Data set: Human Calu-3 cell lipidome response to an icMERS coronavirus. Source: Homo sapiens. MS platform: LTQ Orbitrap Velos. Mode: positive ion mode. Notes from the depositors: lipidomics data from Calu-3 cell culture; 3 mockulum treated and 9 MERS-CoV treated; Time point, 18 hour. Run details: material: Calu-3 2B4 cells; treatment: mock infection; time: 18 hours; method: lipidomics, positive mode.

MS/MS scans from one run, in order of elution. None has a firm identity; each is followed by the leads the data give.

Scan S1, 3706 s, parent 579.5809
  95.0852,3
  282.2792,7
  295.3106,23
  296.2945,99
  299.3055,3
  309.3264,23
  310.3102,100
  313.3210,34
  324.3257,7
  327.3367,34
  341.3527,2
[M+H]+ of C37H74N2O2; probably N-[2-(heptadecanoylamino)ethyl]octadecanamide, CCCCCCCCCCCCCCCCCC(=O)NCCNC(=O)CCCCCCCCCCCCCCCC or a near isomer. Likely class: Fatty Acyls. (p = 0.74).
Peak formulas, by exact mass: 327.3367 = C20H43N2O+ | 324.3257 = C21H42NO+ | 313.3210 = C19H41N2O+ | 310.3102 = C20H40NO+ | 309.3264 = C20H41N2+ | 296.2945 = C19H38NO+ | 295.3106 = C19H39N2+ | 282.2792 = C18H36NO+
Structure candidates for C37H74N2O2 [M+H]+, most likely first: N-[2-(heptadecanoylamino)ethyl]octadecanamide, CCCCCCCCCCCCCCCCCC(=O)NCCNC(=O)CCCCCCCCCCCCCCCC, p=0.74 | not listed, p=0.26

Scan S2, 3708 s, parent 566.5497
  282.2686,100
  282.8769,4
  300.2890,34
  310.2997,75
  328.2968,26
Composition C36H72NO3+; not identified further. A better scan would help confirm this. Some main peaks are unassigned, so the spectrum may be mixed.

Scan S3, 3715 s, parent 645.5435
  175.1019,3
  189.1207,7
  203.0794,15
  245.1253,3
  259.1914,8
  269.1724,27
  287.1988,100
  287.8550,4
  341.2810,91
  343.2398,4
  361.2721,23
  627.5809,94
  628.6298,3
Best ion formula, uncertain: C41H73O5+.
